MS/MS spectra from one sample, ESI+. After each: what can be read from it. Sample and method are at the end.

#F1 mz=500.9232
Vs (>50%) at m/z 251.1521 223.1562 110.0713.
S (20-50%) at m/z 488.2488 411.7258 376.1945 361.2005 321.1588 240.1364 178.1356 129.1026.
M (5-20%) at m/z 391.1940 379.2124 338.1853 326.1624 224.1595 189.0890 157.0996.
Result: By mass alone: 157.0996 C12H13+. Retention 153 s.

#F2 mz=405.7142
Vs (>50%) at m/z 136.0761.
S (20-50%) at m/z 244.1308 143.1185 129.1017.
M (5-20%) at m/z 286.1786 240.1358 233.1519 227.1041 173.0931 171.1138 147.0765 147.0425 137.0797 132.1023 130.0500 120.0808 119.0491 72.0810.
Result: No confident match or formula. Retention 153 s.

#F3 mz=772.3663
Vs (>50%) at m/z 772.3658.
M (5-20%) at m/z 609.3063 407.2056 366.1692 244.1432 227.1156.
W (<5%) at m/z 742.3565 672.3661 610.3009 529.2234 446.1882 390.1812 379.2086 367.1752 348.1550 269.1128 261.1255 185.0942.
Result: Losses from the precursor: CH2O to 742.3565. Retention 153 s.

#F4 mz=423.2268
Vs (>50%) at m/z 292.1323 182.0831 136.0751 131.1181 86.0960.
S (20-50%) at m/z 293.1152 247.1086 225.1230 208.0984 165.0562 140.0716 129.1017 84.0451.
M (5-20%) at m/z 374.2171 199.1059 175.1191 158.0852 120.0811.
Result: By mass alone: 136.0751 C8H10NO+, 86.0960 C5H12N+. Retention 154 s.

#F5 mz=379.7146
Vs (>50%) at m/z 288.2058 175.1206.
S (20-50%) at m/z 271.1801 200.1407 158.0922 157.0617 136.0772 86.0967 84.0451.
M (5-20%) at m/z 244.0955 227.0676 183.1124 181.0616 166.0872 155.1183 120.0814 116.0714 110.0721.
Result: Unknown. Retention 156 s.

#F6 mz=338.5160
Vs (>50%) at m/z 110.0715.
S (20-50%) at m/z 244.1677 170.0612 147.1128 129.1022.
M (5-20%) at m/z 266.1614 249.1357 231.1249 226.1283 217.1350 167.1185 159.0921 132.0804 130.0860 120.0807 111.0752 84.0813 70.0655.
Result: No confident match or formula. Retention 158 s.

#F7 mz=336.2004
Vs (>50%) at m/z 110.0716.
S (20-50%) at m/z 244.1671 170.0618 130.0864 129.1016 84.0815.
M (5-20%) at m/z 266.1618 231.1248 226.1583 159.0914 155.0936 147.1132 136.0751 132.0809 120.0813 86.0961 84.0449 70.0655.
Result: By mass alone: 136.0751 C8H10NO+, 86.0961 C5H12N+. Retention 158 s.

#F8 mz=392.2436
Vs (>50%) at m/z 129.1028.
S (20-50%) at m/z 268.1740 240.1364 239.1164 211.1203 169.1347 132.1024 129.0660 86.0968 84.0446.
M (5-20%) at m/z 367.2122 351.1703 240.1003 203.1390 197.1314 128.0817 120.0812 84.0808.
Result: By mass alone: 84.0808 C5H10N+. Retention 159 s.

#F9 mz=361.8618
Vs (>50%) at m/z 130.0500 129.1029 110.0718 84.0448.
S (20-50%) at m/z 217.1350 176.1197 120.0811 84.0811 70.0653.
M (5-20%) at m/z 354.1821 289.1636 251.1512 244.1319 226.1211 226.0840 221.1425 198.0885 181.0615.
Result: By mass alone: 70.0653 C4H8N+. Retention 162 s.

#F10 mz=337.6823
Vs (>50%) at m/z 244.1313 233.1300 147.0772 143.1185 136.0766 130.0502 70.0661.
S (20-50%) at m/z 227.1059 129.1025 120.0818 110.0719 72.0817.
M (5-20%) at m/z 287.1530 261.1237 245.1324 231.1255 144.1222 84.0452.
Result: Unassigned. Retention 165 s.

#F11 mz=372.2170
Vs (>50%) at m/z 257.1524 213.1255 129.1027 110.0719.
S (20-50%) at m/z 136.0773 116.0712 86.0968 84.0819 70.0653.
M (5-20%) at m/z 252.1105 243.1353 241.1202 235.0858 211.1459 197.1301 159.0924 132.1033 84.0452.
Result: By mass alone: 70.0653 C4H8N+. Retention 165 s.

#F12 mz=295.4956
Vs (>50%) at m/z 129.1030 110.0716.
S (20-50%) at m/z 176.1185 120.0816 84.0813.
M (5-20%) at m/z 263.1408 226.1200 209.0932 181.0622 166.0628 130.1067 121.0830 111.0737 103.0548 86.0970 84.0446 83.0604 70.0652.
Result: By mass alone: 83.0604 C4H7N2+, 70.0652 C4H8N+. Retention 166 s.

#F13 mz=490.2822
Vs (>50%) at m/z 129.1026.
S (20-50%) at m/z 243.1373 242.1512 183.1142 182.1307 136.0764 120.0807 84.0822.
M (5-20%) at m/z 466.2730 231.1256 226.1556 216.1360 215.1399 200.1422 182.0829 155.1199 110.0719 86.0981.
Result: Not annotated. Retention 168 s.

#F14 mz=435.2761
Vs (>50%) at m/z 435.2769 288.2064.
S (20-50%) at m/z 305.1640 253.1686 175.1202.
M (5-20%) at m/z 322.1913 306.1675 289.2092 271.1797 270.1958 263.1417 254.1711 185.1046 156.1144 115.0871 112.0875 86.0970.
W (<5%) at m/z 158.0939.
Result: Candidate ion formulas, none certain: C23H39N4O2S+, score 0.15. Retention 169 s.

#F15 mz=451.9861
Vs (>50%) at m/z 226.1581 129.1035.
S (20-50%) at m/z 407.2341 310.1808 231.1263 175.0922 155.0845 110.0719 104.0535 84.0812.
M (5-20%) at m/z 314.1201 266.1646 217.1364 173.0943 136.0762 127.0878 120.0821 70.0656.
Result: By mass alone: 155.0845 C12H11+. Retention 176 s.

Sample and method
Species: Mus musculus
Instrument: impact
Study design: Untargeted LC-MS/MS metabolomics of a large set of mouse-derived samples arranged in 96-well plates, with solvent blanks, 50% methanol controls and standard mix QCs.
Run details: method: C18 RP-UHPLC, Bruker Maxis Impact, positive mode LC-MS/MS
Tags: GNPS, Metabolomics, mus musculus
